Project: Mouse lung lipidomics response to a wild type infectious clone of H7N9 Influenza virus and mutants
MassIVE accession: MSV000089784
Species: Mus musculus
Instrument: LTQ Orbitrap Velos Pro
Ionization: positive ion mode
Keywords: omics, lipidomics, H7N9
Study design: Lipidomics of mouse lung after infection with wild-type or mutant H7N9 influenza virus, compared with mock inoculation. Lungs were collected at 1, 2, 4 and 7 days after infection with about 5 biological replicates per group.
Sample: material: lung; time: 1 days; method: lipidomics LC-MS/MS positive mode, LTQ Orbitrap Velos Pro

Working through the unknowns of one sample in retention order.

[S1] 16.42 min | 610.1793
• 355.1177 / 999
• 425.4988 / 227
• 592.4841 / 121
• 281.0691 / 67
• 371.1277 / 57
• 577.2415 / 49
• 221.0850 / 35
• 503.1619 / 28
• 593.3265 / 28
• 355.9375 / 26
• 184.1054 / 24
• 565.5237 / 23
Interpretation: Reads as siloxane background ion. This scan alone may not settle the call.

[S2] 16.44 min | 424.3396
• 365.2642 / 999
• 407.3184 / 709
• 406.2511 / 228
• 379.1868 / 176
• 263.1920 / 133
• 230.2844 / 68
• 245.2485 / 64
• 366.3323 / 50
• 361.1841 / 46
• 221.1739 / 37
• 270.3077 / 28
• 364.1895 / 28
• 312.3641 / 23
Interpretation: Tentative composition C25H46NO4+. Much of the strong signal is not assigned to this ion.

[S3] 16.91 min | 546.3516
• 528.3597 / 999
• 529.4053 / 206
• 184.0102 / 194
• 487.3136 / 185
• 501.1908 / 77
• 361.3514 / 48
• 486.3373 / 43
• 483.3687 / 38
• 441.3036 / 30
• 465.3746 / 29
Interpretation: Composition C28H53NO7P+; not identified further. This scan alone may not settle the call. Much of the strong signal is not assigned to this ion.

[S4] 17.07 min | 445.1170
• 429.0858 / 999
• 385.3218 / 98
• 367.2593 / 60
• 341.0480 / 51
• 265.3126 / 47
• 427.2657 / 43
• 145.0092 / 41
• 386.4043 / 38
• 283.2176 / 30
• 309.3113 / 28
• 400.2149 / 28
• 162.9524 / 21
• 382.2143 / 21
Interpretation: Reads as siloxane background ion. This scan alone may not settle the call.

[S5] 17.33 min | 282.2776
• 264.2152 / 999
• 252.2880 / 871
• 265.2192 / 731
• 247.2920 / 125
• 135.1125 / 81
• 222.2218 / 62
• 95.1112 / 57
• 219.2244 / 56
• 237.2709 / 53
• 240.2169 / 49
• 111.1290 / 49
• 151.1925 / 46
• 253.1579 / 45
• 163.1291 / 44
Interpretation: Tentative composition C18H36NO+. Much of the strong signal is not assigned to this ion.

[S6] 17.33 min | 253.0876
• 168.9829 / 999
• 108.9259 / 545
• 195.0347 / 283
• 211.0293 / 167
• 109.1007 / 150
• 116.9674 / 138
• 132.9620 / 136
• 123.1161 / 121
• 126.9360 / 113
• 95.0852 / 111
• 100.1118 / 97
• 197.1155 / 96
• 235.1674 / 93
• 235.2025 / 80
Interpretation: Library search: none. Formula: undetermined. Small ions: 123.1161 C9H15+, 109.1007 C8H13+, 95.0852 C7H11+.

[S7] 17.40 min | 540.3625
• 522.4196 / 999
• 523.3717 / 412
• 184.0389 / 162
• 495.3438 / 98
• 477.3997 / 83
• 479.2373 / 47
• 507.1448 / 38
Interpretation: Composition C26H55NO8P+; not identified further. This scan alone may not settle the call. Much of the strong signal is not assigned to this ion.

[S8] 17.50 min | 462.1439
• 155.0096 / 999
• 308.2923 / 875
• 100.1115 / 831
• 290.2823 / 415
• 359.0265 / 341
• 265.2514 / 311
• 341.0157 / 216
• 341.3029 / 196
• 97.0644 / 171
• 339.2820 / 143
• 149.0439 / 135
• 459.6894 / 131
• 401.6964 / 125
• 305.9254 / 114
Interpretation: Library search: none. Formula: undetermined. Small ions: 149.0439 C5H9O5+, 100.1115 C6H14N+, 97.0644 C6H9O+.

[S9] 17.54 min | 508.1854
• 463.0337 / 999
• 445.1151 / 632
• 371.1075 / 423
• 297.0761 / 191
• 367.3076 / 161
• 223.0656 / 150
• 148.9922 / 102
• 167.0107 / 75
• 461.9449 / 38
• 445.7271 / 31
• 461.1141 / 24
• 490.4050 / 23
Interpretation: Reads as siloxane background ion. This scan alone may not settle the call.

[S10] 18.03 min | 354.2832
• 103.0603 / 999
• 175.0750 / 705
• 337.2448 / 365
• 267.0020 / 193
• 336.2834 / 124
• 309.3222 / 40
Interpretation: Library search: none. Formula: undetermined.

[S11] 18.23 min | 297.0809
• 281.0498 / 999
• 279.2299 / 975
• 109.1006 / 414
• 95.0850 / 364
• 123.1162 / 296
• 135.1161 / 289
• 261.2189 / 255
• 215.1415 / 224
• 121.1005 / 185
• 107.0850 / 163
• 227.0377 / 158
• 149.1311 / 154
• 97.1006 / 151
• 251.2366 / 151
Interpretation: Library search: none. Formula: undetermined. Small ions: 95.0850 C7H11+.

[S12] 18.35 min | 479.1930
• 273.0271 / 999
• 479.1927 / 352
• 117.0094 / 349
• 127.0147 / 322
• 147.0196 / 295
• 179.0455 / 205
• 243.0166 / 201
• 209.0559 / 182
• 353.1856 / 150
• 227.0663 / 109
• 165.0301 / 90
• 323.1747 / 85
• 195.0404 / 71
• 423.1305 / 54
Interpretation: C21H37O8P2+; most likely C21H36O8P2 as [M+H]+. No structure assigned.
Assigned peaks: 479.1927 = C21H37O8P2+ (precursor); 423.1305 = C17H29O8P2+; 353.1856 = C19H30O4P+; 323.1747 = C18H28O3P+; 273.0271 = C7H15O7P2+; 243.0166 = C6H13O6P2+; 209.0559 = C7H14O5P+; 195.0404 = C6H12O5P+; 179.0455 = C6H12O4P+; 165.0301 = C5H10O4P+; 147.0196 = C5H8O3P+; 127.0147 = C2H8O4P+
Ranked candidates for C21H36O8P2 [M+H]+: COP(=O)(OC)OCC1(CO)COP(Oc2ccc(C(C)(C)C)cc2C(C)(C)C)OC1 (in silico) (13%); other (87%)

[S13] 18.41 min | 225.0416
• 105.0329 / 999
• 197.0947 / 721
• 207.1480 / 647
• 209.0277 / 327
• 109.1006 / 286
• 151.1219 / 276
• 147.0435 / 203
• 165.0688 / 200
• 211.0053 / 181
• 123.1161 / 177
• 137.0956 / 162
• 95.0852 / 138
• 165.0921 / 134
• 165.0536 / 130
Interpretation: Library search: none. Formula: undetermined.

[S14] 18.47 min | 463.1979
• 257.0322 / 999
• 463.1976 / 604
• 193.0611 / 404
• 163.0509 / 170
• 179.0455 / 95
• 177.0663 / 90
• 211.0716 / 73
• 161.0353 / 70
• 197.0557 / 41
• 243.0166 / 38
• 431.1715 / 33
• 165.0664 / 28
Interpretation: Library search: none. Candidate ion formulas, none certain: C21H37O7P2+ 0.29.

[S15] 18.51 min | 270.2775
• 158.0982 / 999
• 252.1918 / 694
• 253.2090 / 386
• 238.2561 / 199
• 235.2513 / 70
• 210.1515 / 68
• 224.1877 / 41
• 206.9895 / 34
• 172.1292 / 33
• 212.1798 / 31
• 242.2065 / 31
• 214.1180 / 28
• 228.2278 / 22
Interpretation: Tentative composition C17H36NO+. Much of the strong signal is not assigned to this ion.

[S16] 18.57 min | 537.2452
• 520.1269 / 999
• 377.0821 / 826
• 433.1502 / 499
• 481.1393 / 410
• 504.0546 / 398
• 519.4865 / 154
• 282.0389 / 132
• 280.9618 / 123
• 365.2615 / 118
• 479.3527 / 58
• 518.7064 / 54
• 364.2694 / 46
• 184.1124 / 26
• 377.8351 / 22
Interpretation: Reads as siloxane background ion. This scan alone may not settle the call.

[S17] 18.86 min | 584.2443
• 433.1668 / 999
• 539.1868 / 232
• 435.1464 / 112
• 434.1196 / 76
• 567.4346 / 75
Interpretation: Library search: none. Candidate ion formulas, none certain: C31H38NO10+ 0.40. Losses from the precursor: C2H7N to 539.1868.

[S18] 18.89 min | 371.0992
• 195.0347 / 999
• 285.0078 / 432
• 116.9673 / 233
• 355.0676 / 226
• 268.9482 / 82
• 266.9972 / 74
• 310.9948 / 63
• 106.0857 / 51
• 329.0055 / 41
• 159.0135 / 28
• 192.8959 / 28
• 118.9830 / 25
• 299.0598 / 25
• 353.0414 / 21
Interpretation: Reads as siloxane background ion.

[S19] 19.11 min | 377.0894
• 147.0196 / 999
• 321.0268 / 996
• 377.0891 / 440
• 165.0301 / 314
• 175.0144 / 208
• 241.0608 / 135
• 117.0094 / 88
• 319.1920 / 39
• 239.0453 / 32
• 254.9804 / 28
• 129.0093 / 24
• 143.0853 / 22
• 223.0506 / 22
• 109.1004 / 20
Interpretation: Likely calcium adduct ion: CaC17H21O7+.

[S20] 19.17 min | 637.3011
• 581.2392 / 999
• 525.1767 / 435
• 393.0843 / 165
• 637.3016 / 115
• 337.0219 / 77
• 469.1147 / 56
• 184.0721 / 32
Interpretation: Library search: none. Candidate ion formulas, none certain: C29H49O15+ 0.70. Top candidate: [M+H]+ of C29H48O15. Assuming C29H49O15+: fragments: 581.2392 C25H41O15+, 525.1767 C21H33O15+, 469.1147 C17H25O15+, 393.0843 C11H21O15+, 337.0219 C7H13O15+. Losses from the precursor: C4H8 to 581.2392.

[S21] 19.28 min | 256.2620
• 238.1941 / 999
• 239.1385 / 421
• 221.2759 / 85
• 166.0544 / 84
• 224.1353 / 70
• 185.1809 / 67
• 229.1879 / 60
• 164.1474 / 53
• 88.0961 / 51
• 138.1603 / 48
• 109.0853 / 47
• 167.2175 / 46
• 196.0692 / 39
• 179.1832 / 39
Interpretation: Tentative composition C16H34NO+. Much of the strong signal is not assigned to this ion.

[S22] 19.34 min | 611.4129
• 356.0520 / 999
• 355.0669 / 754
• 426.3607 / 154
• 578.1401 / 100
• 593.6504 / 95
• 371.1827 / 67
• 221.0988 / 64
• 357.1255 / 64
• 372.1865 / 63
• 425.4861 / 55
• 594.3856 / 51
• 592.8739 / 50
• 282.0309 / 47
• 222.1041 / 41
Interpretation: Reads as siloxane background ion. This scan alone may not settle the call.

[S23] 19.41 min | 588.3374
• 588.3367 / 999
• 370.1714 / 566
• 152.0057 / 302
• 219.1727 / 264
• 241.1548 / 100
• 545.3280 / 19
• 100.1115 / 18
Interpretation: C33H47N3NaO5+; most likely C33H47N3O5 as [M+Na]+. No structure assigned. Class: Benzene and substituted derivatives.
Assigned peaks: 588.3367 = C33H47N3NaO5+ (precursor); 370.1714 = C18H25N3NaO4+; 241.1548 = C15H22NaO+; 219.1727 = C15H23O+; 152.0057 = C3H3N3NaO3+
Ranked candidates for C33H47N3O5 [M+Na]+: CC(C)(C)c1cc(Cn2c(=O)[nH]c(=O)n(Cc3cc(C(C)(C)C)c(O)c(C(C)(C)C)c3)c2=O)cc(C(C)(C)C)c1O (59%); other (41%)

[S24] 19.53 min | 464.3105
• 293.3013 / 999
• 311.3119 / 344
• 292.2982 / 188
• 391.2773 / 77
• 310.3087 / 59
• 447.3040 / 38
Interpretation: Composition C23H47NO6P+; not identified further. Much of the strong signal is not assigned to this ion.

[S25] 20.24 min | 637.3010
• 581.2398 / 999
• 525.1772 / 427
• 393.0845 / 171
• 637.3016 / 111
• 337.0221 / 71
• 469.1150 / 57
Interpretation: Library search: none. Candidate ion formulas, none certain: C27H50NaO15+ 0.44. Losses from the precursor: C4H8 to 581.2398.

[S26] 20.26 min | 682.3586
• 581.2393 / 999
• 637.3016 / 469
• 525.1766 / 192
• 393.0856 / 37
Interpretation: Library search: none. Candidate ion formulas, none certain: C31H56NO15+ 0.64. Assuming C31H56NO15+: peaks explained: 637.3016 C29H49O15+, 581.2393 C25H41O15+, 525.1766 C21H33O15+. Losses from the precursor: C2H7N to 637.3016.

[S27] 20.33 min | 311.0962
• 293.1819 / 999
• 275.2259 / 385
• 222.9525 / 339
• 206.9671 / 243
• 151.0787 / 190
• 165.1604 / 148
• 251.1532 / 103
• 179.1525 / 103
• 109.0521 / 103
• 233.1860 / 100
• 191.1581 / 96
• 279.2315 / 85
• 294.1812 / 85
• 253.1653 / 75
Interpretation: Reads as siloxane background ion. This scan alone may not settle the call.

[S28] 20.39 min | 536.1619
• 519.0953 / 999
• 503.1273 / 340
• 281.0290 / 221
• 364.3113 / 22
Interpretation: Reads as siloxane background ion. This scan alone may not settle the call.

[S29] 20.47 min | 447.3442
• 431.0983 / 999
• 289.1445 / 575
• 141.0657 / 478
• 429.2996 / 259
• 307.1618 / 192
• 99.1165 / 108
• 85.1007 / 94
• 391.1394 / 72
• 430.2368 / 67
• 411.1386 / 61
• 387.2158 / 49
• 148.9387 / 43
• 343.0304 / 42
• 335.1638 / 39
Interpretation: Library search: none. Formula: undetermined. Small ions: 141.0657 C6H9N2O2+, 99.1165 C7H15+, 85.1007 C6H13+.
